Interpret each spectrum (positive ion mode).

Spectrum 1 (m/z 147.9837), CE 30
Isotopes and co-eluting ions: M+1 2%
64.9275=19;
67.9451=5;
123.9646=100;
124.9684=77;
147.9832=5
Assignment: Reads as inorganic or metal-containing ion. Retention time: 97 s.

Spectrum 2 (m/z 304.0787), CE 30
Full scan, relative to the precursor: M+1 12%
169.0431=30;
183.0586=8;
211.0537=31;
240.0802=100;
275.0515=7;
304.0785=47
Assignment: Tentative formulas, best first: C11H18N3O3S2+ 0.64. Top candidate: [M+H]+ of C11H17N3O3S2. If C11H18N3O3S2+: fragment formulas: 275.0515 C10H15N2O3S2+, 240.0802 C10H14N3O2S+, 211.0537 C9H11N2O2S+, 183.0586 C8H11N2OS+, 169.0431 C7H9N2OS+. Retention time: 104 s.

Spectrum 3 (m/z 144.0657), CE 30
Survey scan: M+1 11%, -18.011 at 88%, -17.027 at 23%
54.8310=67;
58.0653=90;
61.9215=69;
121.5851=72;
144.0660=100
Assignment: The ion is C6H10NO3+. A better scan would help confirm this. Some main peaks are unassigned, so the spectrum may be mixed. Retention time: 103 s.

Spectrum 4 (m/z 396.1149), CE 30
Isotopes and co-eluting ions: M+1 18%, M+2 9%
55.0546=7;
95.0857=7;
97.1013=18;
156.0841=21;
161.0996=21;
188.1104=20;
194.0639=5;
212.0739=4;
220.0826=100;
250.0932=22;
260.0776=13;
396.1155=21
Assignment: Tentative formulas, best first: C15H26NO7S2+ 0.17. Neutral losses: C6H8O6 to 220.0826. Low-mass fragments fit 97.1013 C7H13+, 95.0857 C7H11+, 55.0546 C4H7+. Retention time: 103 s.

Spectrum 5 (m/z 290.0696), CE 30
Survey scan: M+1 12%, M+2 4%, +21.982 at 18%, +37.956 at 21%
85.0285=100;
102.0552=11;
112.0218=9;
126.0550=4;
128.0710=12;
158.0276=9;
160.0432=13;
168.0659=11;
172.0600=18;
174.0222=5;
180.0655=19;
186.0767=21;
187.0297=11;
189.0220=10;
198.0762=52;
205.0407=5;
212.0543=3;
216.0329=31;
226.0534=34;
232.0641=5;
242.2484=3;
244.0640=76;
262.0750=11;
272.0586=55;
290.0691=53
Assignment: Main product ions: 244.0640 C10H14NO4S+, 85.0285 C4H5O2+. C11H16NO6S+; most likely C11H15NO6S as [M+H]+. No structure assigned. Class: Carboxylic acids and derivatives. Retention time: 102 s.

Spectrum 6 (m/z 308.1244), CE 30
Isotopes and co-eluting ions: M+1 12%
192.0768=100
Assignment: C14H18N3O5+; most likely C14H17N3O5 as [M+H]+. No structure assigned. Retention time: 101 s.

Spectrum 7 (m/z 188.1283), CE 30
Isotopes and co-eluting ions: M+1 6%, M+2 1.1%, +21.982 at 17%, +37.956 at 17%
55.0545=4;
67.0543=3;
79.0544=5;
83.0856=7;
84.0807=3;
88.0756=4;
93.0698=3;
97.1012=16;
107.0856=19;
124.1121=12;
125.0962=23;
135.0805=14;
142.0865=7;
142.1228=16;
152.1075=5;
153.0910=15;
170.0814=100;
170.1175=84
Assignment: C9H18NO3+; most likely C9H17NO3 as [M+H]+. No structure assigned. Class: Fatty Acyls. Retention time: 103 s.
Possible structures for C9H17NO3 [M+H]+ (probability): 9-amino-9-oxononanoic acid, NC(=O)CCCCCCCC(=O)O (34%); 8-amino-7-oxononanoic acid, CC(N)C(=O)CCCCCC(=O)O (7%); 8-amino-2-methyl-8-oxooctanoic acid, CC(CCCCCC(N)=O)C(=O)O (5%); none of these (54%)

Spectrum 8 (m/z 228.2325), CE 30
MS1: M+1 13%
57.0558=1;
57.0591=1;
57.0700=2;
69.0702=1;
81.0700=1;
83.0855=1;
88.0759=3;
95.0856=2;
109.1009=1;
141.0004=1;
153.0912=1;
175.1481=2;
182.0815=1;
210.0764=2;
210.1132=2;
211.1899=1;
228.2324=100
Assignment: Fragment formulas: 95.0856 C7H11+, 88.0759 C4H10NO+, 57.0700 C4H9+. Tentative composition C14H30NO+. Retention time: 101 s.

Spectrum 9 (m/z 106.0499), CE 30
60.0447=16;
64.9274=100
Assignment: C3H8NO3+; most likely C3H7NO3 as [M+H]+. No structure assigned. Some main peaks are unassigned, so the spectrum may be mixed. The spectrum may be mixed. Retention time: 98 s.

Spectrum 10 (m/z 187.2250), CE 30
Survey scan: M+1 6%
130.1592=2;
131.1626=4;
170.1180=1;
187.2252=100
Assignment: The ion is C12H28N+. What was isolated is the M+1 isotope of that ion. Retention time: 99 s.

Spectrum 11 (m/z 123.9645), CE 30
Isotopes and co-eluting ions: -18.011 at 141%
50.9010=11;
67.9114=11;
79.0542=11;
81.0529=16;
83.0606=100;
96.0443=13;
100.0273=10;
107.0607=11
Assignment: Unassigned. Retention time: 97 s.

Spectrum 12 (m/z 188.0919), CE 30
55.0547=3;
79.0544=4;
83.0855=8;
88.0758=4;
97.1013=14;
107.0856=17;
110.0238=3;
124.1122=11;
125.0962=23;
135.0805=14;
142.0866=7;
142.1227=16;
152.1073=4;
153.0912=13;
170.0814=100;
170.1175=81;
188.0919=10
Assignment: Tentatively 4-morpholin-4-yl-4-oxobutanoic acid, O=C(O)CCC(=O)N1CCOCC1 (C8H13NO4, [M+H]+). The spectrum may be mixed. Retention time: 103 s.

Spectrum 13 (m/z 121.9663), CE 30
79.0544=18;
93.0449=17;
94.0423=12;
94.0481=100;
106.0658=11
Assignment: No annotation. The spectrum may be mixed. Retention time: 100 s.

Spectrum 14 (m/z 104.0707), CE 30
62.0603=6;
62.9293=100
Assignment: The ion is C4H10NO2+. Another ion of the same compound would help confirm this. Some main peaks are unassigned, so the spectrum may be mixed. The spectrum may be mixed. Retention time: 98 s.

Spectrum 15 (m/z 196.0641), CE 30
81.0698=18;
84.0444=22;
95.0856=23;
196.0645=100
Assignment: Tentative composition C6H14NO4S+. A better scan would help confirm this. The spectrum may be mixed. Retention time: 98 s.

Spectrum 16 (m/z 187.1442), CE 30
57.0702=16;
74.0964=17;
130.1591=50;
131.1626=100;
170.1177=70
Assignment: Tentative composition C9H19N2O2+. The spectrum may be mixed. Retention time: 97 s.

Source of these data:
Organism: Arabidopsis thaliana
Mass spectrometer: Thermo Q Exactive HF hybrid Orbitrap
This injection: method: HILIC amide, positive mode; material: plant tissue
Data set: Arabidopsis Nit1 knockout metabolomics
